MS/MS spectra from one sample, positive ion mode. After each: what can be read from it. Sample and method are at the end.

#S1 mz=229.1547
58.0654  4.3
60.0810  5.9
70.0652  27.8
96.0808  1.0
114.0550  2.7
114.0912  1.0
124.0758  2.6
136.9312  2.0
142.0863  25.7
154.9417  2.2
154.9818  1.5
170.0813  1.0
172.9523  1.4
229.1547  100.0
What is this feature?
Peaks explained: 142.0863 C7H12NO2+, 70.0652 C4H8N+, 60.0810 C3H10N+, 58.0654 C3H8N+. Tentatively Tmap, CC(C(=O)N1CCCC1C(=O)[O-])[N+](C)(C)C (C11H21N2O3, [M]+). Likely class: Carboxylic acids and derivatives. Observed at 0.5 min.
Candidates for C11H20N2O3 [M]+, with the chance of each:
Tmap, CC(C(=O)N1CCCC1C(=O)[O-])[N+](C)(C)C: 0.69
not listed: 0.31

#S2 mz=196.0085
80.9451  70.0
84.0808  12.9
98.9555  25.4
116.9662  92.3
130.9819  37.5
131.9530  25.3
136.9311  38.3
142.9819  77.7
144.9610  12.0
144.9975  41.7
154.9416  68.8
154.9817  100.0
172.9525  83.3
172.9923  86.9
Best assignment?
Reads as inorganic or metal-containing ion. Observed at 0.5 min.

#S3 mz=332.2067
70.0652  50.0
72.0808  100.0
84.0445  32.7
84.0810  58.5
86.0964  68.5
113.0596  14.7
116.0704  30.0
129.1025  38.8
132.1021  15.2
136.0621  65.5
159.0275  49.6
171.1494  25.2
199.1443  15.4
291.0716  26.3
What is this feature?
Tentative composition C16H30NO6+. This scan alone may not settle the call. Observed at 0.5 min.

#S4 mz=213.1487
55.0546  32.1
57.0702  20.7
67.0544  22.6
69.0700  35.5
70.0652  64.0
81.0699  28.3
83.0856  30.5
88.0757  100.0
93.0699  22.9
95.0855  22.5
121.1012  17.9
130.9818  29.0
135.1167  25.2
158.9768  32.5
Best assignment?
Fragments with one fitting formula: 135.1167 C10H15+, 95.0855 C7H11+, 93.0699 C7H9+, 83.0856 C6H11+, 81.0699 C6H9+, 69.0700 C5H9+, 67.0544 C5H7+, 55.0546 C4H7+. Observed at 0.5 min.

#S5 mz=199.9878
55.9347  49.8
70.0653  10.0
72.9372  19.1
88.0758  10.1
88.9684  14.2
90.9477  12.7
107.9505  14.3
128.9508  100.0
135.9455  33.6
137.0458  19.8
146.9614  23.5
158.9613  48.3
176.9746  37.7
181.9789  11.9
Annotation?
Reads as inorganic or metal-containing ion. Observed at 0.5 min.

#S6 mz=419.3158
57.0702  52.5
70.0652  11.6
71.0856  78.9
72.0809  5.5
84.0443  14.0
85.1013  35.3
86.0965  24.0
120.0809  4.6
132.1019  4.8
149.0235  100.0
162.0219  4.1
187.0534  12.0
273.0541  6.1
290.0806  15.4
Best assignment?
Fragments with one fitting formula: 86.0965 C5H12N+, 85.1013 C6H13+, 84.0443 C4H6NO+, 72.0809 C4H10N+, 71.0856 C5H11+, 70.0652 C4H8N+, 57.0702 C4H9+. Often a marker: 86.0965 (leucine or isoleucine immonium); isomers are possible. Observed at 0.5 min.

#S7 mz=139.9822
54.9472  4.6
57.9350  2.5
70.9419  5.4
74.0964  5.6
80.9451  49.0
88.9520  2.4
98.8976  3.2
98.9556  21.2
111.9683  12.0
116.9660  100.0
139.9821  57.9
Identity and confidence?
Reads as inorganic or metal-containing ion. Observed at 0.6 min.

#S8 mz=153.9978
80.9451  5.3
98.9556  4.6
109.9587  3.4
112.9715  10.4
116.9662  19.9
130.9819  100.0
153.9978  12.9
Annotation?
Reads as inorganic or metal-containing ion. Observed at 0.6 min.

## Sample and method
MS platform: Q Exactive
Preparation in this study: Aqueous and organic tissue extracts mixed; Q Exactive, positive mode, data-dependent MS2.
Method: Q Exactive, positive mode, ddMS2
Run type: pooled QC
Data set: Mice GIMap Oesophagus Positive
